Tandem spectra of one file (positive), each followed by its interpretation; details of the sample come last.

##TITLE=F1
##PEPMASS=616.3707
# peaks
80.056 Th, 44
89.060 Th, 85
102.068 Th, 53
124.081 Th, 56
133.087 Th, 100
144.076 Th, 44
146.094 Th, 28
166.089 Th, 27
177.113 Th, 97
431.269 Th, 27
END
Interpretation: Low-mass fragments fit 144.076 C5H10N3O2+, 89.060 C4H9O2+. Often a marker: 89.060 (polyethylene glycol unit); isomers are possible. Elutes at 5.4 min.

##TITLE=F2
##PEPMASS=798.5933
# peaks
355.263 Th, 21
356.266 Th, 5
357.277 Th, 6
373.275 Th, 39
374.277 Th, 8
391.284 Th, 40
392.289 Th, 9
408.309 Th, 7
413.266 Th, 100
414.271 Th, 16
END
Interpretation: Ion formula C48H80NO8+; adduct and structure open. Another ion of the same compound would help confirm this. Elutes at 5.9 min.

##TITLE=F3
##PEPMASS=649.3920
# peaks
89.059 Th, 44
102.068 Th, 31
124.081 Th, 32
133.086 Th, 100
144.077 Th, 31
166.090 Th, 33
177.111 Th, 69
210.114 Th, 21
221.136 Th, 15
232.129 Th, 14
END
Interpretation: Low-mass fragments fit 144.077 C5H10N3O2+, 133.086 C6H13O3+, 89.059 C4H9O2+. Often a marker: 133.086 (polyethylene glycol unit), 89.059 (polyethylene glycol unit); isomers are possible. Elutes at 5.3 min.

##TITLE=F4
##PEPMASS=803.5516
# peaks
309.166 Th, 4 (C15H26NaO5+)
421.234 Th, 4 (C25H34NaO4+)
803.543 Th, 100 (precursor)
END
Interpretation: Ion formula C48H76NaO8+; adduct and structure open. Class: Steroids and steroid derivatives. Another ion of the same compound would help confirm this. (p = 0.92). Elutes at 8.0 min.

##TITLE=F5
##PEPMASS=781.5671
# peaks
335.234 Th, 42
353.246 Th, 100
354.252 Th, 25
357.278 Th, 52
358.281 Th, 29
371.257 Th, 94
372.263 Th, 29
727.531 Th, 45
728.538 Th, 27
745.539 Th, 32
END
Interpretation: Ion C48H77O8+, likely [M+H]+ of C48H76O8; structure open. Elutes at 8.0 min.

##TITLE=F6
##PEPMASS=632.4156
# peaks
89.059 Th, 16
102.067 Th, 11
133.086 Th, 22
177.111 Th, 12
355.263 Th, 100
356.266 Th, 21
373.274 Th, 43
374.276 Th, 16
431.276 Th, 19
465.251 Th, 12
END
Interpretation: Low-mass fragments fit 133.086 C6H13O3+, 89.059 C4H9O2+. Often a marker: 133.086 (polyethylene glycol unit), 89.059 (polyethylene glycol unit); isomers are possible. Elutes at 5.5 min.

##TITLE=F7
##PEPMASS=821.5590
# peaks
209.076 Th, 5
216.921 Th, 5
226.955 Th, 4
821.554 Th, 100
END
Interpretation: Best ion formula, uncertain: C48H78NaO9+. Another ion of the same compound would help confirm this. Elutes at 7.8 min.

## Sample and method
Sample origin: Homo sapiens
Mass spectrometer: maXis
Preparation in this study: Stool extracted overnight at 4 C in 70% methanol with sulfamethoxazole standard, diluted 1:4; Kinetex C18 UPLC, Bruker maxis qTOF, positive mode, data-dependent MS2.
Clinical group: Crohn's disease
Material: feces
Data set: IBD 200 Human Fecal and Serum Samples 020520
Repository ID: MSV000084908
